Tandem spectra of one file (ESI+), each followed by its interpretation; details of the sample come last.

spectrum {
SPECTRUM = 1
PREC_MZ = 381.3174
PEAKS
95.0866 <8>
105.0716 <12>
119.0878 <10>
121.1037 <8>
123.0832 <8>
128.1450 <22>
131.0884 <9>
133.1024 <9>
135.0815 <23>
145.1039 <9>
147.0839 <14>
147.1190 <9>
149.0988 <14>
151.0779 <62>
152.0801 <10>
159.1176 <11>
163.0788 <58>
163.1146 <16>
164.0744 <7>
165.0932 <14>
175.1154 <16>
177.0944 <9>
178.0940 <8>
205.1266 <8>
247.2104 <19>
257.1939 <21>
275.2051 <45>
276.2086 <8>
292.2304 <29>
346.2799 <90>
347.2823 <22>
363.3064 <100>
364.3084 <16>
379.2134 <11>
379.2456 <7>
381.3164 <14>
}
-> Precursor loses H2O to 363.3064, H2O + NH3 to 346.2799. Small ions: 159.1176 C12H15+, 135.0815 C9H11O+, 133.1024 C10H13+, 95.0866 C7H11+. It comes off at 305 s.

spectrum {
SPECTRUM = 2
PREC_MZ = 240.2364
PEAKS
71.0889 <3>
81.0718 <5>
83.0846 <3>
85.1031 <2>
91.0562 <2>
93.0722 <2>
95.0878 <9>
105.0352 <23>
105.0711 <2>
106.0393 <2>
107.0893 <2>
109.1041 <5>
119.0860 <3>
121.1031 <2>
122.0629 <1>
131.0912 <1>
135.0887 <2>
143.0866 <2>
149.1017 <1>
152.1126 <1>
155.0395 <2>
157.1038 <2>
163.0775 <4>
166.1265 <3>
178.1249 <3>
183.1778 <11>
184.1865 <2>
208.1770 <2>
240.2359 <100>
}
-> Unknown. It comes off at 309 s.

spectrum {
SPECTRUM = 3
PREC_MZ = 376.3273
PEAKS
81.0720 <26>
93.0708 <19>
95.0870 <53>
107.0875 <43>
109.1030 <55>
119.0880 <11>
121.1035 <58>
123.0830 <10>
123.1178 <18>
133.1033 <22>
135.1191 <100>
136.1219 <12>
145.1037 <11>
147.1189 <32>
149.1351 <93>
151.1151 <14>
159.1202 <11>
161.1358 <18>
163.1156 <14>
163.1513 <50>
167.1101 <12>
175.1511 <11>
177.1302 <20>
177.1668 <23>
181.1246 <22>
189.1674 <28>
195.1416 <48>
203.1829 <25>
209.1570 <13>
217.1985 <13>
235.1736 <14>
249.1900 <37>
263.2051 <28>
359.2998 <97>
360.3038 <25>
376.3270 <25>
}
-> Precursor loses NH3 to 359.2998. Small ions: 123.1178 C9H15+, 93.0708 C7H9+. It comes off at 312 s.

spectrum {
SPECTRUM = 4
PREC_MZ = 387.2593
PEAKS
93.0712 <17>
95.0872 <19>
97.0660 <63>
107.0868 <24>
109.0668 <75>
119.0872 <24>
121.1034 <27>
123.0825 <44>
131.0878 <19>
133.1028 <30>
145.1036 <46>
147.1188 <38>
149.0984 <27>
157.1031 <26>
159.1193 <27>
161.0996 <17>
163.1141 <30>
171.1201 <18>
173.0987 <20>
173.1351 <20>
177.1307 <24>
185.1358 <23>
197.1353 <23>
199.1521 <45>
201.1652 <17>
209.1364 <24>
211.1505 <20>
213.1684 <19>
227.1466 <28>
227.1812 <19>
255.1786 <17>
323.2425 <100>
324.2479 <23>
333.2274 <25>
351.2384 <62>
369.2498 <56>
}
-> Precursor loses H2O to 369.2498, 2 H2O to 351.2384, 3 H2O to 333.2274, CH2O2 + H2O to 323.2425. Small ions: 107.0868 C8H11+, 97.0660 C6H9O+. It comes off at 315 s.

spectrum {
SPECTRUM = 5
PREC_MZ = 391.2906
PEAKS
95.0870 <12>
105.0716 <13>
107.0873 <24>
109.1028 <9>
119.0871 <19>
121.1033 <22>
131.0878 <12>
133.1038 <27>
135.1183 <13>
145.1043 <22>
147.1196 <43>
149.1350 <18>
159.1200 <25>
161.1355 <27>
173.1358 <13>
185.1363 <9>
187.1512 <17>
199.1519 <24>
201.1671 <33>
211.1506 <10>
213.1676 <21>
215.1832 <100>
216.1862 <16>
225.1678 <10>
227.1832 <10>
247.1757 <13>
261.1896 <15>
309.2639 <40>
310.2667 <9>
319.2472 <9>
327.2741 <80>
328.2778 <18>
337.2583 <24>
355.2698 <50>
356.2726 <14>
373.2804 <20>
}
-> Tentative formulas, best first: C21H43O4S+ 0.10. Precursor loses H2O to 373.2804, 2 H2O to 355.2698, 3 H2O to 337.2583, CH2O2 + H2O to 327.2741. It comes off at 317 s.

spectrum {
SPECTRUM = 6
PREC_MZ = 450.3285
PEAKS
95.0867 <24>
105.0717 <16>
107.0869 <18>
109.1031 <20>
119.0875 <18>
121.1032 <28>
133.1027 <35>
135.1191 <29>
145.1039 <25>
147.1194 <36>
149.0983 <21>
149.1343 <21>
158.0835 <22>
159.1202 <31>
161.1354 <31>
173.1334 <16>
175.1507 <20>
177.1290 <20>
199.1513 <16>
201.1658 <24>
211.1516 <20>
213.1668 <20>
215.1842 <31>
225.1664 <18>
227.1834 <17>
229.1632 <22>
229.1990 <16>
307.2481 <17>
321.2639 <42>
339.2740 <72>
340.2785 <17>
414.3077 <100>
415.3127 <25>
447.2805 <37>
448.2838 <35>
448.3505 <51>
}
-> Precursor loses 2 H2O to 414.3077. Small ions: 173.1334 C13H17+, 107.0869 C8H11+, 95.0867 C7H11+. It comes off at 321 s.

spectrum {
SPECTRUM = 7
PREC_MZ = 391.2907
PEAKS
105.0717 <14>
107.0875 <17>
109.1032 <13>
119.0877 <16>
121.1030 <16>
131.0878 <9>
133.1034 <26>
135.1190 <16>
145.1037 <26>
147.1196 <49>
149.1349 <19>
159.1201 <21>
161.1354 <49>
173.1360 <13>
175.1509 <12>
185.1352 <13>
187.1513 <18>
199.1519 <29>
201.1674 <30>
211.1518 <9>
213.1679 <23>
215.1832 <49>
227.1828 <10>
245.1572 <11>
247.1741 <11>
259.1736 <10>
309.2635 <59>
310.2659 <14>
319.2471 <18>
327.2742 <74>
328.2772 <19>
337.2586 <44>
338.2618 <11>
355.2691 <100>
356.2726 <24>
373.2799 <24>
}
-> Tentative formulas, best first: C21H43O4S+ 0.13. Precursor loses H2O to 373.2799, 2 H2O to 355.2691, 3 H2O to 337.2586, CH2O2 + H2O to 327.2742. It comes off at 322 s.

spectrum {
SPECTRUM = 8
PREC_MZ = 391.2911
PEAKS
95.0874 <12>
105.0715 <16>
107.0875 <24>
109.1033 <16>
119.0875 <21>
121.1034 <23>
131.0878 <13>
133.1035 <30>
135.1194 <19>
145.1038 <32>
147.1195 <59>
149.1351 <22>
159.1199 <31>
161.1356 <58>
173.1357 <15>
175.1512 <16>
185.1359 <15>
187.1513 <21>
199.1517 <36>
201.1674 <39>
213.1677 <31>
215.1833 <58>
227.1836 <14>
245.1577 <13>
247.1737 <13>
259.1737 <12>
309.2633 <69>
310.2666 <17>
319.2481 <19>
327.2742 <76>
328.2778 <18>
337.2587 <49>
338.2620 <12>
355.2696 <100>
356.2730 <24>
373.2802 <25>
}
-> Precursor loses H2O to 373.2802, 2 H2O to 355.2696, 3 H2O to 337.2587, CH2O2 + H2O to 327.2742. It comes off at 323 s.

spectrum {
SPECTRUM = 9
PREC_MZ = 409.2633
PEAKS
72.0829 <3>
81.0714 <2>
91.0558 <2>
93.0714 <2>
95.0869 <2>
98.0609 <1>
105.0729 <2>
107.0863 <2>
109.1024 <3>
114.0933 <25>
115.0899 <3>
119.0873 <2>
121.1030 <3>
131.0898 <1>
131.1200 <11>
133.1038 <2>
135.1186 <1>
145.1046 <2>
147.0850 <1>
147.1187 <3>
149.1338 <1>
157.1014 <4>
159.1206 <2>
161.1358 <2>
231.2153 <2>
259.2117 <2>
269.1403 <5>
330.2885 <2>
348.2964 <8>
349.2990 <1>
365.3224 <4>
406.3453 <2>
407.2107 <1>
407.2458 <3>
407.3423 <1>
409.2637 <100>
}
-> Small ions: 157.1014 C12H13+, 109.1024 C8H13+, 107.0863 C8H11+, 98.0609 C5H8NO+. It comes off at 327 s.

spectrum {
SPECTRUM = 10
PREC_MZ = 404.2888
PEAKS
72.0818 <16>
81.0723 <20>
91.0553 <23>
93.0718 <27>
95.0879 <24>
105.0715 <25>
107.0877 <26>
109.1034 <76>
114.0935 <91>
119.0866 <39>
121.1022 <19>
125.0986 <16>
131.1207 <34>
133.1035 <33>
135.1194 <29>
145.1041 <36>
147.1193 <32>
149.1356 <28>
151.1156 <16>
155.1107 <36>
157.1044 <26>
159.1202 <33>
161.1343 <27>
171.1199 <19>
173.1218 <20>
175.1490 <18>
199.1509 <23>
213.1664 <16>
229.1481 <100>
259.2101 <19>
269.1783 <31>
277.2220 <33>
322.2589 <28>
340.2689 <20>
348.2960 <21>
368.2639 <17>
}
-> Small ions: 121.1022 C9H13+, 119.0866 C9H11+, 91.0553 C7H7+, 72.0818 C4H10N+. Possible markers: 91.0553 (benzyl or tropylium). It comes off at 327 s.

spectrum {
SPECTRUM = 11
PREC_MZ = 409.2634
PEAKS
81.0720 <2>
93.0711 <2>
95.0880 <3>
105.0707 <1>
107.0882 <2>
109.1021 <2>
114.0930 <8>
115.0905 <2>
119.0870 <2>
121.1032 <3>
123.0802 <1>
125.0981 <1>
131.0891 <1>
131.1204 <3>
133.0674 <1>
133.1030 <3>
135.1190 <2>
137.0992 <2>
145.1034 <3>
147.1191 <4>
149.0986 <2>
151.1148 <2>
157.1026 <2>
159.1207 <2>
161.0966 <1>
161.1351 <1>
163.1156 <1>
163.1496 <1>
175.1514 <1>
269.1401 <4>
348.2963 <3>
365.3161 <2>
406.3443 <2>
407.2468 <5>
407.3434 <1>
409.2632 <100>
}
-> Small ions: 163.1496 C12H19+, 157.1026 C12H13+, 109.1021 C8H13+, 105.0707 C8H9+, 93.0711 C7H9+. It comes off at 328 s.

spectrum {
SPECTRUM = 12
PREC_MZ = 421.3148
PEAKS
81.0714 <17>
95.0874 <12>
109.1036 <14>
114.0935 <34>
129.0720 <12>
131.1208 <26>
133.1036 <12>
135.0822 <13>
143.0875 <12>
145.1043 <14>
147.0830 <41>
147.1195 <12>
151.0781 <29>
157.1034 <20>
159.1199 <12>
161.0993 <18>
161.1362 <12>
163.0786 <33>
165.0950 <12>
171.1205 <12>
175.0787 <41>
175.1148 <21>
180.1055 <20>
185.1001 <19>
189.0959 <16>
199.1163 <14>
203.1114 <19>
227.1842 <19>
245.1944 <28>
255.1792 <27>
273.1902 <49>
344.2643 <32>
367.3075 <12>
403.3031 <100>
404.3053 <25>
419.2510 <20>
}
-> Precursor loses H2O to 403.3031. It comes off at 329 s.

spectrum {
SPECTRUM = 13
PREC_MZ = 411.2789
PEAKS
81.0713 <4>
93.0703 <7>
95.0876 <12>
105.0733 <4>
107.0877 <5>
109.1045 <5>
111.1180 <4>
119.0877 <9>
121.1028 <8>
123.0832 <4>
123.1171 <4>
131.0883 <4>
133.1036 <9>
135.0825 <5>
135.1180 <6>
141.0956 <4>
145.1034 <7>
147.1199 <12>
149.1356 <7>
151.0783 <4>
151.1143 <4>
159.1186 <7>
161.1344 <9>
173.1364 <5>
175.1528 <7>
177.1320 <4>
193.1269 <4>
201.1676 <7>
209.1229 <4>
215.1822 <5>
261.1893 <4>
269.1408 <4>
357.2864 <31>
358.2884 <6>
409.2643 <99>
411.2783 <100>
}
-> Small ions: 135.1180 C10H15+, 93.0703 C7H9+. It comes off at 331 s.

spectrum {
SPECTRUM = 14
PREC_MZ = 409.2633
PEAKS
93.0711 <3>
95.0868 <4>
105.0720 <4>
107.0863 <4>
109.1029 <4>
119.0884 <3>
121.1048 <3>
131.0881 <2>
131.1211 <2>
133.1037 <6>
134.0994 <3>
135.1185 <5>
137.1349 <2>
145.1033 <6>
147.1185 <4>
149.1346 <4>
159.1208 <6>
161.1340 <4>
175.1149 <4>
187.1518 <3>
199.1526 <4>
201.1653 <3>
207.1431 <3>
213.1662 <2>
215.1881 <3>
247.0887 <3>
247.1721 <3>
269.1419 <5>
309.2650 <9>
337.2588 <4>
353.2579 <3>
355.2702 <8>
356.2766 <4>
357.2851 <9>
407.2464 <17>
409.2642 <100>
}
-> Small ions: 161.1340 C12H17+, 107.0863 C8H11+, 95.0868 C7H11+, 93.0711 C7H9+. It comes off at 333 s.

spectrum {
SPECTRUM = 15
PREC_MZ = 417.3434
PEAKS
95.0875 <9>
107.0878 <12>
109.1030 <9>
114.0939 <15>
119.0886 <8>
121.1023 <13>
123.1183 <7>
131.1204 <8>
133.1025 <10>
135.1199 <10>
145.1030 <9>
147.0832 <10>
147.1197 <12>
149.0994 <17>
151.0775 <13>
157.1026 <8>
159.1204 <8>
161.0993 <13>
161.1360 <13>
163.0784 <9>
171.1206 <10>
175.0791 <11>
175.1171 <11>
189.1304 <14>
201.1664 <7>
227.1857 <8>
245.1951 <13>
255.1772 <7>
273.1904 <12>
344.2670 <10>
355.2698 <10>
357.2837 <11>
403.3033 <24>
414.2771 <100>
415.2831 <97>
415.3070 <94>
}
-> Small ions: 157.1026 C12H13+, 133.1025 C10H13+, 121.1023 C9H13+. It comes off at 334 s.

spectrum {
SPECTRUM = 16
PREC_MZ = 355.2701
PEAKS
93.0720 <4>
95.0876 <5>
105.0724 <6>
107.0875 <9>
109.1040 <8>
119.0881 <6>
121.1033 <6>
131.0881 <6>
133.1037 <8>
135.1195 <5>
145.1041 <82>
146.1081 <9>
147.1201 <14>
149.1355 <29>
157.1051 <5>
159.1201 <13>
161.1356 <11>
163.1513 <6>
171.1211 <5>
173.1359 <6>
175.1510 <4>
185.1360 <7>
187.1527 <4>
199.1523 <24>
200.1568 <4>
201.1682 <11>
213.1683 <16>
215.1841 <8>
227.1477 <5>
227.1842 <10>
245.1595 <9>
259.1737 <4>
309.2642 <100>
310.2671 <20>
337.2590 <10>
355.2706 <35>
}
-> Precursor loses H2O to 337.2590, CH2O2 to 309.2642. It comes off at 336 s.

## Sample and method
Species: Homo sapiens
Mass spectrometer: impact
Sample metadata: extract: methanol-water (1:1); clinical group: healthy; method: C18 reverse phase, positive ESI, Bruker Maxis Impact; material: feces
Title: SEED Grants - - Fecal
Repository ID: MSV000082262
